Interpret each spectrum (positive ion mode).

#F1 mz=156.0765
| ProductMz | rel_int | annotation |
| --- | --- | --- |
| 69.0447 | 241 | C3H5N2+ (C3H5NO2 lost) |
| 70.0651 | 57 | C4H8N+ (C2H2N2O2 lost) |
| 72.0807 | 66 | C4H10N+ (C2N2O2 lost) |
| 97.0759 | 114 | C5H9N2+ (CHNO2 lost) |
| 98.0473 | 250 |  |
| 98.0962 | 78 |  |
| 109.0759 | 72 |  |
| 110.0711 | 1000 | C5H8N3+ histidine immonium |
| 111.0914 | 105 |  |
| 112.0868 | 74 | C5H10N3+ (CO2 lost) |
| 113.1072 | 49 |  |
| 114.0660 | 50 | C4H8N3O+ (C2H2O lost) |
| 114.0912 | 146 |  |
| 114.1024 | 122 |  |
| 115.0500 | 61 | C4H7N2O2+ (C2H3N lost) |
| 138.1022 | 99 |  |
| 139.0740 | 196 | C6H9N3O+• |
| 156.0764 | 57 | precursor |
Which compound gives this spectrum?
Likely histidine, NC(Cc1c[nH]cn1)C(=O)O (C6H9N3O2, [M+H]+). Retention time: 11.3 min.
Ranked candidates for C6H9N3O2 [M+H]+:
  76% histidine, NC(Cc1c[nH]cn1)C(=O)O
  24% none of these

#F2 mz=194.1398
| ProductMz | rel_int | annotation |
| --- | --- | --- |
| 59.0606 | 295 | C2H7N2+ |
| 83.0601 | 307 | C4H7N2+ |
| 85.0759 | 286 | C4H9N2+ |
| 89.0596 | 546 |  |
| 110.0711 | 616 | C5H8N3+ (C4H8N2 lost) |
| 111.0439 | 282 |  |
| 111.0915 | 652 | C6H11N2+ (C3H5N3 lost) |
| 112.0869 | 541 | C5H10N3+ (C4H6N2 lost) |
| 125.0596 | 462 |  |
| 136.0867 | 910 | C7H10N3+ (C2H6N2 lost) |
| 149.0821 | 300 | C7H9N4+ (C2H7N lost) |
| 150.1022 | 283 | C8H12N3+ (CH4N2 lost) |
| 151.0973 | 478 | C7H11N4+ (C2H5N lost) |
| 152.1177 | 418 | C8H14N3+ (CH2N2 lost) |
| 153.0544 | 912 |  |
| 153.1132 | 606 | C7H13N4+ (C2H3N lost) |
| 177.1130 | 720 |  |
| 194.1401 | 1000 | precursor |
Identity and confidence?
Ion formula probably C9H16N5+. Retention time: 11.3 min.

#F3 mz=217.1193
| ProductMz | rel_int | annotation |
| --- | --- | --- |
| 60.0558 | 306 |  |
| 81.0448 | 149 | C4H5N2+ |
| 85.0507 | 148 |  |
| 110.0711 | 210 | C5H8N3+ |
| 111.0792 | 182 |  |
| 122.0714 | 189 | C6H8N3+ (C4H5N3 lost) |
| 133.0758 | 187 | C8H9N2+ (C2H4N4 lost) |
| 134.0711 | 461 | C7H8N3+ (C3H5N3 lost) |
| 135.0663 | 296 | C6H7N4+ (C4H6N2 lost) |
| 136.0867 | 184 | C7H10N3+ (C3H3N3 lost) |
| 148.0869 | 179 | C8H10N3+ (C2H3N3 lost) |
| 149.0818 | 247 | C7H9N4+ (C3H4N2 lost) |
| 158.0709 | 367 | C9H8N3+ (CH5N3 lost) |
| 175.0976 | 1000 | C9H11N4+ (CH2N2 lost) |
| 176.0920 | 526 | C8H10N5+ (C2H3N lost) |
| 176.1050 | 133 | C9H12N4+• |
| 177.0775 | 131 |  |
| 217.1207 | 789 | precursor |
What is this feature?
Ion formula probably C10H13N6+. Retention time: 11.3 min.

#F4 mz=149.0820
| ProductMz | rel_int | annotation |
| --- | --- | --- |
| 67.0291 | 1000 | C3H3N2+ (C4H6N2 lost) |
| 68.0495 | 53 | C4H6N+ (C3H3N3 lost) |
| 105.0334 | 312 |  |
| 107.0603 | 140 | C6H7N2+ (CH2N2 lost) |
| 108.0568 | 51 |  |
| 108.0681 | 273 | C6H8N2+• |
| 109.0762 | 77 | C6H9N2+ (CN2 lost) |
| 110.0837 | 59 |  |
| 122.0711 | 150 | C6H8N3+ (HCN lost) |
| 140.0816 | 46 |  |
| 149.0819 | 497 | precursor |
Best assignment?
C7H9N4+; most likely C7H8N4 as [M+H]+. No structure assigned. Retention time: 11.4 min.
Ranked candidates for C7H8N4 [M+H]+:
  9% (4,6-Dimethylpyrimidin-2-yl)cyanamide, Cc1cc(C)nc(NC#N)n1
  9% (2,6-dimethylpyrimidin-4-yl)cyanamide, Cc1cc(NC#N)nc(C)n1
  6% 5,7-dimethyl-[1,2,4]triazolo[1,5-a]pyrimidine, Cc1cc(C)n2ncnc2n1
  76% none of these

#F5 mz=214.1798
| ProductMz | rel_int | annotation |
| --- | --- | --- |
| 67.0543 | 164 | C5H7+ |
| 69.0699 | 188 | C5H9+ |
| 81.0698 | 464 | C6H9+ |
| 83.0854 | 172 | C6H11+ |
| 85.0647 | 159 | C5H9O+ |
| 88.0756 | 193 |  |
| 95.0854 | 926 | C7H11+ |
| 97.0647 | 169 | C6H9O+ |
| 109.1010 | 205 | C8H13+ |
| 122.0713 | 148 |  |
| 132.0555 | 433 |  |
| 133.1008 | 161 | C10H13+ (C2H11NO2 lost) |
| 161.1322 | 535 | C12H17+ (2 H2O + NH3 lost) |
| 173.0818 | 1000 |  |
| 174.0767 | 258 |  |
| 174.0896 | 684 |  |
| 179.1430 | 287 | C12H19O+ (H2O + NH3 lost) |
| 214.1800 | 138 | precursor |
Identity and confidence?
C12H24NO2+; most likely C12H20O2 as [M+NH4]+. No structure assigned. Retention time: 11.4 min.

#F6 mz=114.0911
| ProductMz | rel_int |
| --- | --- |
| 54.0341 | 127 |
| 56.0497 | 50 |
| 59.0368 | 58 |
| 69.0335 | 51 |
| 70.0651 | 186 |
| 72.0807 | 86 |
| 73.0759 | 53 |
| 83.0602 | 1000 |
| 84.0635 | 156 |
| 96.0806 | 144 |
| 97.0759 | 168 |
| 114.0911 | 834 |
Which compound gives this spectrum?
C6H12NO+; most likely C6H11NO as [M+H]+. No structure assigned. Retention time: 11.4 min.

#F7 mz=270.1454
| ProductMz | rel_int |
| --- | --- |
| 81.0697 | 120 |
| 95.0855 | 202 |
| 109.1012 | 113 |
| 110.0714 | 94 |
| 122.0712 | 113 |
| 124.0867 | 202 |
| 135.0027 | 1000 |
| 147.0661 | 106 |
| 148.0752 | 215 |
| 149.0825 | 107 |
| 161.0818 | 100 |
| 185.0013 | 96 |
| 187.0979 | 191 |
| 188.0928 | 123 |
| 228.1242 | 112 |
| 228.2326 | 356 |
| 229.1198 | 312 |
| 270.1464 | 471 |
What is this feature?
Precursor loses C6H10O4 to 124.0867. Small ions: 161.0818 C8H9N4+, 147.0661 C7H7N4+, 124.0867 C6H10N3+, 122.0712 C6H8N3+, 110.0714 C5H8N3+, 109.1012 C8H13+, 95.0855 C7H11+, 81.0697 C6H9+. Retention time: 11.4 min.

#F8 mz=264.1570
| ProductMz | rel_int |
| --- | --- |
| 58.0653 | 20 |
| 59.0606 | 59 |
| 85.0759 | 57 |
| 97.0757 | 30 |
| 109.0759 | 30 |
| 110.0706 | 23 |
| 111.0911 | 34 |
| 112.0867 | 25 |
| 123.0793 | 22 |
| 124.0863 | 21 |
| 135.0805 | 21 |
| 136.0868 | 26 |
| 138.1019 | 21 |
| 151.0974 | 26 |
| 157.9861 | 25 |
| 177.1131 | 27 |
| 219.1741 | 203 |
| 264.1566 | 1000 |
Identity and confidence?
Small ions: 151.0974 C7H11N4+, 112.0867 C5H10N3+, 111.0911 C6H11N2+, 97.0757 C5H9N2+, 85.0759 C4H9N2+, 59.0606 C2H7N2+, 58.0653 C3H8N+. Retention time: 11.4 min.

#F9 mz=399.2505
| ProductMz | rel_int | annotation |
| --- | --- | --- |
| 55.0546 | 154 | C4H7+ |
| 57.0701 | 502 | C4H9+ (*CCCC) |
| 59.0494 | 59 | C3H7O+ |
| 70.9142 | 69 |  |
| 70.9177 | 50 |  |
| 73.0283 | 189 | C3H5O2+ |
| 83.0854 | 236 | C6H11+ |
| 89.0595 | 63 | C4H9O2+ |
| 98.9840 | 84 | H4O4P+ |
| 101.0962 | 262 | C6H13O+ (*CCOCCCC) |
| 133.0855 | 49 | C6H13O3+ |
| 143.0104 | 73 | C2H8O5P+ |
| 147.0645 | 46 | C6H11O4+ |
| 199.0727 | 603 | C6H16O5P+ |
| 299.1621 | 320 | C12H28O6P+ (*OP(=O)(OCCOCCCC)OCCOCCCC) |
| 327.1988 | 41 |  |
| 372.2065 | 1000 |  |
Best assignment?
Best structure, with high confidence: Tri(butoxyethyl)phosphate, CCCCOCCOP(=O)(OCCOCCCC)OCCOCCCC (C18H39O7P, [M+H]+). Class: Organic phosphoric acids and derivatives. Retention time: 11.5 min.
Ranked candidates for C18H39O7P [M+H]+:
  93% Tri(butoxyethyl)phosphate, CCCCOCCOP(=O)(OCCOCCCC)OCCOCCCC
  7% none of these

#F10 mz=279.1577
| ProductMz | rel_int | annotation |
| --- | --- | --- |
| 57.0701 | 95 | C4H9+ |
| 59.0494 | 90 | C3H7O+ |
| 87.0438 | 102 | C4H7O2+ |
| 90.9764 | 51 |  |
| 91.0541 | 128 | C7H7+ |
| 105.0696 | 53 | C8H9+ |
| 117.0696 | 50 | C9H9+ |
| 124.0868 | 92 |  |
| 149.0231 | 1000 | C8H5O3+ |
| 219.0565 | 44 |  |
| 225.0896 | 50 |  |
| 233.1312 | 51 |  |
| 234.1456 | 44 |  |
| 239.1034 | 120 |  |
| 279.1580 | 80 | precursor |
Annotation?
Ion formula probably C16H23O4+. Class: Benzene and substituted derivatives. Retention time: 11.5 min.
Ranked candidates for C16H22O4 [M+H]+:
  10% Octyl hydrogen phthalate, CCCCCCCCOC(=O)c1ccccc1C(=O)O
  5% Diisobutyl phthalate, CC(C)COC(=O)c1ccccc1C(=O)OCC(C)C
  85% none of these

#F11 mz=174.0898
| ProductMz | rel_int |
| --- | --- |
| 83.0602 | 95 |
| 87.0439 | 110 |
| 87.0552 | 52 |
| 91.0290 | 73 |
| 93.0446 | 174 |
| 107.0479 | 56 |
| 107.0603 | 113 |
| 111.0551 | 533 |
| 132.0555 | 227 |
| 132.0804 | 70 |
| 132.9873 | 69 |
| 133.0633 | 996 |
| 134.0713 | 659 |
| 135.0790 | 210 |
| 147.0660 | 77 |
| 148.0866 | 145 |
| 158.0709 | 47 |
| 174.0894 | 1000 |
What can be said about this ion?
Small ions: 147.0660 C7H7N4+, 134.0713 C7H8N3+, 132.0804 C9H10N+, 132.0555 C7H6N3+, 107.0603 C6H7N2+. Retention time: 11.5 min.

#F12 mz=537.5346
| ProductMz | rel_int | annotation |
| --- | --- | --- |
| 281.2950 | 233 | C18H37N2+ |
| 282.2785 | 1000 | C18H36NO+ |
| 283.2832 | 85 |  |
| 299.3046 | 153 | C18H39N2O+ |
Annotation?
Tentatively N-[2-(hexadecanoylamino)ethyl]hexadecanamide, CCCCCCCCCCCCCCCC(=O)NCCNC(=O)CCCCCCCCCCCCCCC or a related isomer (C34H68N2O2, [M+H]+). Class: Fatty Acyls. Retention time: 11.5 min.
Ranked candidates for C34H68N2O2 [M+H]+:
  68% N-[2-(hexadecanoylamino)ethyl]hexadecanamide, CCCCCCCCCCCCCCCC(=O)NCCNC(=O)CCCCCCCCCCCCCCC
  32% none of these

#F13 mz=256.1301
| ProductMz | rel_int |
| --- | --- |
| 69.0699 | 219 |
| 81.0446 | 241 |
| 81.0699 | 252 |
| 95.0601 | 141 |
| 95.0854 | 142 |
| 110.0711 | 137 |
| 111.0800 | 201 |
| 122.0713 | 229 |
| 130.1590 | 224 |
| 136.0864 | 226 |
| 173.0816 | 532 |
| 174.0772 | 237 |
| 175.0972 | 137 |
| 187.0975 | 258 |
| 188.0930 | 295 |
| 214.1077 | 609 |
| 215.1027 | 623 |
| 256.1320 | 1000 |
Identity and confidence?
Small ions: 174.0772 C8H8N5+, 136.0864 C7H10N3+, 130.1590 C8H20N+, 122.0713 C6H8N3+, 111.0800 C7H11O+, 110.0711 C5H8N3+, 95.0854 C7H11+, 95.0601 C5H7N2+, 81.0699 C6H9+, 81.0446 C4H5N2+, 69.0699 C5H9+. Commonly read as 110.0711 (histidine immonium), though other structures fit. Retention time: 11.6 min.

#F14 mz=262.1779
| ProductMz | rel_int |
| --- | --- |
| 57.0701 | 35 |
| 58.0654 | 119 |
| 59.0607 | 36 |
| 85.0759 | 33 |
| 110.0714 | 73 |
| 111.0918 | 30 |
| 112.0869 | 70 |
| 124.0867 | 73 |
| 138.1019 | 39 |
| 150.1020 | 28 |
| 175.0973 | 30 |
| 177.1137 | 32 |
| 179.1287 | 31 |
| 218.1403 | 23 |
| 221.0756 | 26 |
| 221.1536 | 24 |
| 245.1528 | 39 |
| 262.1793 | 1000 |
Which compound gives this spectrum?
Ranked ion formulas (unconfirmed): C12H20N7+ (score 0.29, explains 87%). Small ions: 112.0869 C5H10N3+, 111.0918 C6H11N2+, 85.0759 C4H9N2+, 59.0607 C2H7N2+, 58.0654 C3H8N+, 57.0701 C4H9+. Retention time: 11.6 min.

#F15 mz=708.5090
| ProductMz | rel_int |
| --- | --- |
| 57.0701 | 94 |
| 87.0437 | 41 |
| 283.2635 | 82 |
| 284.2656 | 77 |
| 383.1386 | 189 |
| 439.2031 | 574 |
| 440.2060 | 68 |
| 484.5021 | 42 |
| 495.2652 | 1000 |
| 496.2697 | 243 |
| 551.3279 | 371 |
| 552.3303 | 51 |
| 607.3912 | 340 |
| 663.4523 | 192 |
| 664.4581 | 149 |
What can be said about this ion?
Precursor loses C2H7N to 663.4523. Small ions: 57.0701 C4H9+. Retention time: 11.6 min.

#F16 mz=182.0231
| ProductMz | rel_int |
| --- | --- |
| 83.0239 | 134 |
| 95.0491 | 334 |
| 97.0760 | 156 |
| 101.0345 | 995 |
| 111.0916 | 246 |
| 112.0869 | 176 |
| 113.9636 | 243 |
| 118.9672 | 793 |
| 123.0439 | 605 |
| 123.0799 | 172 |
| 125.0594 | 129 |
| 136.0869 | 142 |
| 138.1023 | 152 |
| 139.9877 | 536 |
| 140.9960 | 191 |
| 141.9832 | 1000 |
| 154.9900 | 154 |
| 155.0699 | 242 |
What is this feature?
Small ions: 101.0345 C3H5N2O2+. Retention time: 11.7 min.

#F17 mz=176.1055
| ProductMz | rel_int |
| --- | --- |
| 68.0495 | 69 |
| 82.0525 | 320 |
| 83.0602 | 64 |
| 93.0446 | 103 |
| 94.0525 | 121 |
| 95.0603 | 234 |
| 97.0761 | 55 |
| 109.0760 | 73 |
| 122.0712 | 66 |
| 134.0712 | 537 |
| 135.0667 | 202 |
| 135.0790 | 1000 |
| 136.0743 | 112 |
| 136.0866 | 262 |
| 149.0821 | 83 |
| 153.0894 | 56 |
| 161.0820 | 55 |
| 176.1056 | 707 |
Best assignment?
Small ions: 161.0820 C8H9N4+, 149.0821 C7H9N4+, 136.0866 C7H10N3+, 135.0667 C6H7N4+, 134.0712 C7H8N3+, 122.0712 C6H8N3+, 109.0760 C6H9N2+, 68.0495 C4H6N+. Retention time: 11.7 min.

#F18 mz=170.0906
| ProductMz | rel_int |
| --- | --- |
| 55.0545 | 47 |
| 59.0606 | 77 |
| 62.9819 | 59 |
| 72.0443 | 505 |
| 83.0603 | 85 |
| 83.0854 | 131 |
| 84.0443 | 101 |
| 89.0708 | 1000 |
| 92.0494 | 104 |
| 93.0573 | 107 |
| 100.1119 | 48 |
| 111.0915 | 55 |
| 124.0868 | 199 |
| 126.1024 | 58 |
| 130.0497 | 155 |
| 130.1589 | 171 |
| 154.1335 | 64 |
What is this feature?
Small ions: 126.1024 C6H12N3+, 124.0868 C6H10N3+, 111.0915 C6H11N2+, 92.0494 C6H6N+, 89.0708 C3H9N2O+, 84.0443 C4H6NO+, 83.0603 C4H7N2+, 72.0443 C3H6NO+, 59.0606 C2H7N2+. Retention time: 11.7 min.

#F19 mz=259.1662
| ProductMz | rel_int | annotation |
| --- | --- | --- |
| 58.0652 | 373 | C3H8N+ |
| 59.0605 | 128 | C2H7N2+ |
| 60.0557 | 231 |  |
| 109.0763 | 175 | C6H9N2+ |
| 110.0708 | 366 | C5H8N3+ |
| 122.9240 | 117 |  |
| 134.0707 | 123 | C7H8N3+ |
| 136.0863 | 141 | C7H10N3+ |
| 142.1587 | 233 |  |
| 148.0861 | 120 | C8H10N3+ |
| 149.0813 | 247 | C7H9N4+ |
| 151.0974 | 242 | C7H11N4+ |
| 175.0966 | 390 | C9H11N4+ (C4H8N2 lost) |
| 201.1123 | 136 | C11H13N4+ (C2H6N2 lost) |
| 216.1235 | 239 | C11H14N5+ (C2H5N lost) |
| 217.1193 | 1000 | C10H13N6+ (C3H6 lost) |
| 242.1395 | 137 | C13H16N5+ (NH3 lost) |
| 259.1678 | 290 | precursor |
Best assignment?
Ion formula probably C13H19N6+. Another ion of the same compound would help confirm this. Retention time: 11.7 min.

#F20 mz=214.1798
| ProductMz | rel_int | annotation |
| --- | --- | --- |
| 67.0542 | 157 | C5H7+ |
| 69.0699 | 161 | C5H9+ |
| 81.0698 | 425 | C6H9+ |
| 83.0855 | 176 | C6H11+ |
| 85.0649 | 152 | C5H9O+ |
| 88.0755 | 159 |  |
| 95.0854 | 1000 | C7H11+ |
| 97.0647 | 149 | C6H9O+ |
| 109.1012 | 224 | C8H13+ |
| 119.0854 | 142 | C9H11+ (C3H13NO2 lost) |
| 132.0554 | 409 |  |
| 133.1014 | 129 | C10H13+ (C2H11NO2 lost) |
| 161.1321 | 468 | C12H17+ (2 H2O + NH3 lost) |
| 173.0819 | 817 |  |
| 174.0767 | 182 |  |
| 174.0896 | 476 |  |
| 179.1430 | 307 | C12H19O+ (H2O + NH3 lost) |
| 197.1534 | 139 | C12H21O2+ (NH3 lost) |
Which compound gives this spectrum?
C12H24NO2+; most likely C12H20O2 as [M+NH4]+. No structure assigned. Retention time: 11.8 min.

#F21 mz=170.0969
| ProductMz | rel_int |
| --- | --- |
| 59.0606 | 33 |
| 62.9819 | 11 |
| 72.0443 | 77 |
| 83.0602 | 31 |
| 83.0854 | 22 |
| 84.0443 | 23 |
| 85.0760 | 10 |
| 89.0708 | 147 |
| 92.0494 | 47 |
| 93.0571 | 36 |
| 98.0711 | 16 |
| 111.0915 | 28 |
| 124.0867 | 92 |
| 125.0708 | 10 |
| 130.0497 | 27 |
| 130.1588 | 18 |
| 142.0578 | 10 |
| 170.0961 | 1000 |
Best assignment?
Ion formula probably C12H12N+. Retention time: 11.8 min.

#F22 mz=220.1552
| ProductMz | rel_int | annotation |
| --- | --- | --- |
| 59.0606 | 128 | C2H7N2+ |
| 97.0758 | 156 | C5H9N2+ |
| 109.0759 | 146 | C6H9N2+ |
| 110.0712 | 259 | C5H8N3+ |
| 111.0916 | 228 | C6H11N2+ |
| 112.0868 | 319 | C5H10N3+ |
| 136.0867 | 266 | C7H10N3+ (C4H8N2 lost) |
| 137.0819 | 625 | C6H9N4+ (C5H9N lost) |
| 138.1021 | 165 | C7H12N3+ (C4H6N2 lost) |
| 151.0976 | 133 | C7H11N4+ (C4H7N lost) |
| 161.0817 | 181 | C8H9N4+ (C3H9N lost) |
| 162.1022 | 150 | C9H12N3+ (C2H6N2 lost) |
| 163.0973 | 127 | C8H11N4+ (C3H7N lost) |
| 177.1127 | 215 |  |
| 178.1081 | 411 | C8H12N5+ (C3H6 lost) |
| 179.0925 | 1000 |  |
| 203.1290 | 159 | C11H15N4+ (NH3 lost) |
| 220.1549 | 468 | precursor |
What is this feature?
Ion formula probably C11H18N5+. Retention time: 11.8 min.

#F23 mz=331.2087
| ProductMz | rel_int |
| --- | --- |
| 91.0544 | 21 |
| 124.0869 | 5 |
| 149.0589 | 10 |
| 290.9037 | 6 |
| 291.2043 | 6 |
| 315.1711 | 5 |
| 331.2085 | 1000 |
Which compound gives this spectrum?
Small ions: 124.0869 C6H10N3+, 91.0544 C7H7+. Commonly read as 91.0544 (benzyl or tropylium), though other structures fit. Retention time: 11.9 min.

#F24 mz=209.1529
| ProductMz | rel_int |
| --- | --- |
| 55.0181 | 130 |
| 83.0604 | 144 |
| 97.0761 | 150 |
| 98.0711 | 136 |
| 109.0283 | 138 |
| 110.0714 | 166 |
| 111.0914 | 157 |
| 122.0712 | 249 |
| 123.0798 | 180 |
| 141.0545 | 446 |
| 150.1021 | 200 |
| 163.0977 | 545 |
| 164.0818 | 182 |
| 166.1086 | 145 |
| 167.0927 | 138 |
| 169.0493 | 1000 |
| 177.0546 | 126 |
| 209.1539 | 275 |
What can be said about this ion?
Small ions: 150.1021 C8H12N3+, 110.0714 C5H8N3+, 109.0283 C6H5O2+, 55.0181 C3H3O+. Commonly read as 110.0714 (histidine immonium), though other structures fit. Retention time: 11.9 min.

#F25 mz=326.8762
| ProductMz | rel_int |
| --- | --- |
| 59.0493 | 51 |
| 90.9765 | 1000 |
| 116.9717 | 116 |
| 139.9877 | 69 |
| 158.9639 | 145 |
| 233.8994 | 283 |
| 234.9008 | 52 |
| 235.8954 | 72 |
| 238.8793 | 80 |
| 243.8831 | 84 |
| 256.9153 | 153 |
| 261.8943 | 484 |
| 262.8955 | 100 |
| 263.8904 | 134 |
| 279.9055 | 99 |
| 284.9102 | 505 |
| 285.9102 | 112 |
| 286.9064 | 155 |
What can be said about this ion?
Likely inorganic or metal-containing ion. Retention time: 11.9 min.

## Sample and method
Acquired on: Q Exactive
Sample: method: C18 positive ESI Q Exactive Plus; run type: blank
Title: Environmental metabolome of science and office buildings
